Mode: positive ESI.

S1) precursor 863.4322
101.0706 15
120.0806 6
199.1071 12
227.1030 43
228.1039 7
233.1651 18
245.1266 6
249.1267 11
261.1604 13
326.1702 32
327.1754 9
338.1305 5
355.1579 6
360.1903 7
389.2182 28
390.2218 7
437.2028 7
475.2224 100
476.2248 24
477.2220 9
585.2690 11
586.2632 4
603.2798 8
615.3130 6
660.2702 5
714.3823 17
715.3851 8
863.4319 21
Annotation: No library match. No formula scored well. Low-mass fragments fit 120.0806 C8H10N+, 101.0706 C4H9N2O+. Elutes at 4.1 min.

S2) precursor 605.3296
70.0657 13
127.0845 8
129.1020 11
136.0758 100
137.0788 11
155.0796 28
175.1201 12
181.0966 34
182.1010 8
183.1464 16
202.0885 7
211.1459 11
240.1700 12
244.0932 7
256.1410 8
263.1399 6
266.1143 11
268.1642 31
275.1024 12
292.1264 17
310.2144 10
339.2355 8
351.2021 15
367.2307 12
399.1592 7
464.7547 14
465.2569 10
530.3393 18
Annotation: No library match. No formula scored well. Low-mass fragments fit 136.0758 C8H10NO+, 70.0657 C4H8N+. Elutes at 4.2 min.

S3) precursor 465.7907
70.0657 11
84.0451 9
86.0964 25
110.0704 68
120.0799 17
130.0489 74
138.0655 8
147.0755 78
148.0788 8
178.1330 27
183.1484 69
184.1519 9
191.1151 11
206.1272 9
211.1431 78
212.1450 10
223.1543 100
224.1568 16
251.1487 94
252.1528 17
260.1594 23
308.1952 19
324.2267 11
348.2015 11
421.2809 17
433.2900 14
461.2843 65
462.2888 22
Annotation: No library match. No formula scored well. Low-mass fragments fit 147.0755 C5H11N2O3+, 138.0655 C6H8N3O+, 130.0489 C5H8NO3+, 120.0799 C8H10N+, 110.0704 C5H8N3+, 86.0964 C5H12N+, 84.0451 C4H6NO+, 70.0657 C4H8N+. Elutes at 4.4 min.

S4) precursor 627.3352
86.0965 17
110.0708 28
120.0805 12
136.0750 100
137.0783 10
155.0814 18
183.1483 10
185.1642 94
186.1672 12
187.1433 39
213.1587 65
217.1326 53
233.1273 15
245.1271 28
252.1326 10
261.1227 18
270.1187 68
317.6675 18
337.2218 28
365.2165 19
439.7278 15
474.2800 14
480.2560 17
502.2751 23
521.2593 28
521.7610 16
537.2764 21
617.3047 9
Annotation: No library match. No formula scored well. Low-mass fragments fit 120.0805 C8H10N+, 110.0708 C5H8N3+, 86.0965 C5H12N+. Elutes at 4.2 min.

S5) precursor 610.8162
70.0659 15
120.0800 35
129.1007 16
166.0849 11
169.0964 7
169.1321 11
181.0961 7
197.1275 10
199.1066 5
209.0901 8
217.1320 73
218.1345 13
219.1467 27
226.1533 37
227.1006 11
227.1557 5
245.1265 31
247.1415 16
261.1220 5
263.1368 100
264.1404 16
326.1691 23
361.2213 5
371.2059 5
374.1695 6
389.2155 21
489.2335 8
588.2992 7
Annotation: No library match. No formula scored well. Low-mass fragments fit 120.0800 C8H10N+, 70.0659 C4H8N+. Elutes at 4.2 min.

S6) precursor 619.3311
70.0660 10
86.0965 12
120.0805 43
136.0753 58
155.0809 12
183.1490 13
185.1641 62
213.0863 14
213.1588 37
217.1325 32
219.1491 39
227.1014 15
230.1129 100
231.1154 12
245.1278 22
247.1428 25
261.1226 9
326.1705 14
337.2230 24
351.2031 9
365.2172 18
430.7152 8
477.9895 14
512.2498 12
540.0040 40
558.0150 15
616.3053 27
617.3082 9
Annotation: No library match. No formula scored well. Low-mass fragments fit 120.0805 C8H10N+, 86.0965 C5H12N+, 70.0660 C4H8N+. Elutes at 4.5 min.

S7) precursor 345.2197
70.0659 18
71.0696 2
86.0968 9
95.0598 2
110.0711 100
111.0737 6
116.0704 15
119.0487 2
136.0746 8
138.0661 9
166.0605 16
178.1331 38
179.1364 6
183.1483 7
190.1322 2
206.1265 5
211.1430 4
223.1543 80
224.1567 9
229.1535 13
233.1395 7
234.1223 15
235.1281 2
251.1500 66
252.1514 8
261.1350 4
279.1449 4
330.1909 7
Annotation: Likely magnesium adduct ion: MgC13H34N2O5Na+. Confidence 0.51. Elutes at 4.2 min.

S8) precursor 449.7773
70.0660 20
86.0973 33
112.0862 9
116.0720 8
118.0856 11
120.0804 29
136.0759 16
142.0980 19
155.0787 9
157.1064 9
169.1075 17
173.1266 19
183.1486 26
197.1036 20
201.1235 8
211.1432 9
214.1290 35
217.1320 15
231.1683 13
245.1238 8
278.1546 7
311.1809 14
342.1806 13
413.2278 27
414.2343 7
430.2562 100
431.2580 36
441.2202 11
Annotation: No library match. No formula scored well. Low-mass fragments fit 169.1075 C7H13N4O+, 136.0759 C8H10NO+, 120.0804 C8H10N+, 118.0856 C5H12NO2+, 112.0862 C5H10N3+. Elutes at 4.4 min.

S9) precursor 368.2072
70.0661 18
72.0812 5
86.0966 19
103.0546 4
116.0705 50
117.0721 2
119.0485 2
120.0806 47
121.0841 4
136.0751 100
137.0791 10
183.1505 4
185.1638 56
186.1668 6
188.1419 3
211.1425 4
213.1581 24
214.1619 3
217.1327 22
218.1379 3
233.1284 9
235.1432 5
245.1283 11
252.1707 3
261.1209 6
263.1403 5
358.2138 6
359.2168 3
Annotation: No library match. No formula scored well. Low-mass fragments fit 120.0806 C8H10N+, 116.0705 C5H10NO2+, 86.0966 C5H12N+. Elutes at 4.5 min.

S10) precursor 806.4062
120.0802 7 C8H10N+
169.0966 6 C8H13N2O2+
217.1328 14 C13H17N2O+
218.1358 2
219.1484 7 C13H19N2O+
245.1129 100
246.1161 12
247.1429 11 C14H19N2O2+
288.1697 4
296.1596 3
316.1645 9 C17H22N3O3+
317.1675 2
318.1800 9 C17H24N3O3+
392.1824 10
393.1862 2
415.2328 7
416.2362 2
420.2273 3
489.2331 44 C24H33N4O7+
490.2362 12
491.2421 3
534.3054 6
535.3093 2
560.2700 16
561.2733 5
562.2995 10
563.3034 4
806.4053 18 precursor
Annotation: Tentatively CC(NC(=O)C(NC(=O)C(N)Cc1ccccc1)C(C)C)C(=O)N1CCCC1C(=O)NC(Cc1ccccc1)C(=O)N1CCCC1C(=O)NC(CCC(=O)O)C(=O)O or a related isomer (C41H55N7O10, [M+H]+). Class: Carboxylic acids and derivatives. Confidence 0.60. Elutes at 4.2 min.
Possible structures for C41H55N7O10 [M+H]+ (probability): 60% CC(NC(=O)C(NC(=O)C(N)Cc1ccccc1)C(C)C)C(=O)N1CCCC1C(=O)NC(Cc1ccccc1)C(=O)N1CCCC1C(=O)NC(CCC(=O)O)C(=O)O; 40% other

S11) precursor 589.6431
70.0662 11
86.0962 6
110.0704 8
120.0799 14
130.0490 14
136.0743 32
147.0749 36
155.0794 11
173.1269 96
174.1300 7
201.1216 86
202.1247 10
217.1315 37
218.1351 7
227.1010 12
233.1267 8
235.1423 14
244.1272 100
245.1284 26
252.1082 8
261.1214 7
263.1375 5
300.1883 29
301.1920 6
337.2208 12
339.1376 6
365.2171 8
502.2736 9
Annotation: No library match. No formula scored well. Low-mass fragments fit 130.0490 C5H8NO3+, 120.0799 C8H10N+, 110.0704 C5H8N3+, 86.0962 C5H12N+. Elutes at 4.4 min.

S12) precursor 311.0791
92.0494 18 C6H6N+ from *c1ccc(N)cc1
93.0541 2
108.0438 35 C6H6NO+
109.0470 2
110.0597 3
120.0556 2
125.0582 3
126.0654 2
127.0492 4
140.0450 1
141.0517 4
154.0599 12
155.0676 9
156.0103 40
156.0758 100 C6H10N3O2+ from *Nc1cc(OC)nc(OC)n1
157.0133 3
157.0785 7
158.0066 1
173.0569 7
218.0218 7 C6H8N3O4S+ from *S(=O)(=O)Nc1cc(OC)nc(OC)n1
230.0782 4
245.1022 13 C12H13N4O2+ (loss of H2O2S)
246.1064 1
311.0786 19 precursor
Annotation: [M+H]+ of C12H14N4O4S, probably Sulfadimethoxine, COc1cc(NS(=O)(=O)c2ccc(N)cc2)nc(OC)n1. Class: Benzene and substituted derivatives. Confidence 0.79. Elutes at 4.4 min.
Possible structures for C12H14N4O4S [M+H]+ (probability): 79% Sulfadimethoxine, COc1cc(NS(=O)(=O)c2ccc(N)cc2)nc(OC)n1; 9% sulphamoprine, COc1cc(OC)nc(NS(=O)(=O)c2ccc(N)cc2)n1; 5% Sulfadoxine, COc1ncnc(NS(=O)(=O)c2ccc(N)cc2)c1OC; 7% other

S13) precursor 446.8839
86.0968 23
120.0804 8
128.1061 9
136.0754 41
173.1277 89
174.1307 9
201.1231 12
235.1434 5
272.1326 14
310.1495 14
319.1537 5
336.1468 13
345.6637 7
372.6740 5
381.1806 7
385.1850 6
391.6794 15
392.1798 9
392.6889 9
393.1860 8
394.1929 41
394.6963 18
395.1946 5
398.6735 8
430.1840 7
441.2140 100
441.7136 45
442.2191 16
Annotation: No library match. No formula scored well. Low-mass fragments fit 120.0804 C8H10N+, 86.0968 C5H12N+. Elutes at 4.6 min.

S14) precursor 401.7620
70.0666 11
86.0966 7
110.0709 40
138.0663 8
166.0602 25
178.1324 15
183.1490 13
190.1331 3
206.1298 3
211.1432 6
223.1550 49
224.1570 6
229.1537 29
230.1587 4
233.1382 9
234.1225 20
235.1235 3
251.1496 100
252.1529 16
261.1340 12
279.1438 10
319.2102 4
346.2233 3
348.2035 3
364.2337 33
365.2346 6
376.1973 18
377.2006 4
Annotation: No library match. No formula scored well. Low-mass fragments fit 110.0709 C5H8N3+, 86.0966 C5H12N+. Elutes at 4.6 min.

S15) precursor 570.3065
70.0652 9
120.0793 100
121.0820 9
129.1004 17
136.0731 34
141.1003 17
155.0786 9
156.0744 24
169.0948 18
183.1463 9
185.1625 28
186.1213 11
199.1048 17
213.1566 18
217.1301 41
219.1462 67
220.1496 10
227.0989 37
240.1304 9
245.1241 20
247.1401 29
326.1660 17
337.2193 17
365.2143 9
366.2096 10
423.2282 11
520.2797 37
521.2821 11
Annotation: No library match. No formula scored well. Low-mass fragments fit 70.0652 C4H8N+. Elutes at 4.3 min.

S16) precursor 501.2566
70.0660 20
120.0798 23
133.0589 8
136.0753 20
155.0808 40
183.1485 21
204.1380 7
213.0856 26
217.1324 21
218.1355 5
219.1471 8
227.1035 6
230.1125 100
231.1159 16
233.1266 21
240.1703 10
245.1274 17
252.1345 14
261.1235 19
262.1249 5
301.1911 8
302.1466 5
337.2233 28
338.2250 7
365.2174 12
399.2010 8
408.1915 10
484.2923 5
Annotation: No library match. No formula scored well. Low-mass fragments fit 120.0798 C8H10N+, 70.0660 C4H8N+. Elutes at 4.2 min.

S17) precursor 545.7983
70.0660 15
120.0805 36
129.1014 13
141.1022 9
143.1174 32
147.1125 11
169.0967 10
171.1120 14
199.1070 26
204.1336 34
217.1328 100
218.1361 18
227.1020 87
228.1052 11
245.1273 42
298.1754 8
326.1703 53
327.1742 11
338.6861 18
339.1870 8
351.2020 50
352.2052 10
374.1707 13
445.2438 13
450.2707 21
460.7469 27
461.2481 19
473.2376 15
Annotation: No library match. No formula scored well. Low-mass fragments fit 147.1125 C6H15N2O2+, 120.0805 C8H10N+, 70.0660 C4H8N+. Elutes at 4.2 min.

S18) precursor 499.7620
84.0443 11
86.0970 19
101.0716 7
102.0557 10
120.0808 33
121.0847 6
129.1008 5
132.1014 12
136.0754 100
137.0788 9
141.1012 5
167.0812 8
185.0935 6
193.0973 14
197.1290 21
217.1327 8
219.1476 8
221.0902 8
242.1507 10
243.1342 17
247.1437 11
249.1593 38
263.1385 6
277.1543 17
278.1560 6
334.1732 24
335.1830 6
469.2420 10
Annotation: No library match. No formula scored well. Low-mass fragments fit 120.0808 C8H10N+, 102.0557 C4H8NO2+, 101.0716 C4H9N2O+, 86.0970 C5H12N+, 84.0443 C4H6NO+. Elutes at 4.4 min.

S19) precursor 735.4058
116.0704 10 C5H10NO2+
120.0807 8 C8H10N+
136.0754 29 C8H10NO+
185.1645 20 C10H21N2O+
213.1238 7 C10H17N2O3+
213.1593 33 C11H21N2O2+
217.1330 64 C13H17N2O+
218.1362 9
233.1276 9 C13H17N2O2+
245.1278 98 C14H17N2O2+
246.1310 16
261.1225 21 C14H17N2O3+
263.1382 28 C14H19N2O3+
264.1414 4
358.2110 5 C20H28N3O3+
360.1912 100 C19H26N3O4+
361.1944 24
376.2227 14 C20H30N3O4+
380.1960 5 C22H26N3O3+
388.1858 8 C20H26N3O5+
408.1914 19 C23H26N3O4+
409.1946 5
473.2750 11 C25H37N4O5+
523.2542 41 C28H35N4O6+
524.2575 13
592.3490 6 C33H46N5O5+
620.3431 9 C34H46N5O6+
735.4065 13 precursor
Annotation: Tentatively CC(C)CC(N)C(=O)NC(C(=O)NC(Cc1ccc(O)cc1)C(=O)N1CCCC1C(=O)NC(Cc1ccccc1)C(=O)N1CCCC1C(=O)O)C(C)C or a related isomer (C39H54N6O8, [M+H]+). Class: Polypeptides. Confidence 0.52. Elutes at 4.4 min.
Possible structures for C39H54N6O8 [M+H]+ (probability): 38% CC(C)CC(N)C(=O)NC(C(=O)NC(Cc1ccc(O)cc1)C(=O)N1CCCC1C(=O)NC(Cc1ccccc1)C(=O)N1CCCC1C(=O)O)C(C)C; 3% CCC(C)C(NC(=O)C(N)C(C)C)C(=O)NC(Cc1ccc(O)cc1)C(=O)N1CCCC1C(=O)NC(Cc1ccccc1)C(=O)N1CCCC1C(=O)O (in silico); 59% other

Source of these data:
Source given for the study: food fermentation metagenome
Instrument: maXis
Preparation in this study: Standard ethanol extraction; C18 reversed-phase UHPLC on a Bruker maXis Impact, positive polarity LC-MS/MS.
Food category: Cheese_cow_soft_bloomy
Method: C18 RP-UHPLC, positive, maXis Impact
Material: bloomy cheese
Extract: ethanol
Study: GFOP - Food - Plate7 cheese
Repository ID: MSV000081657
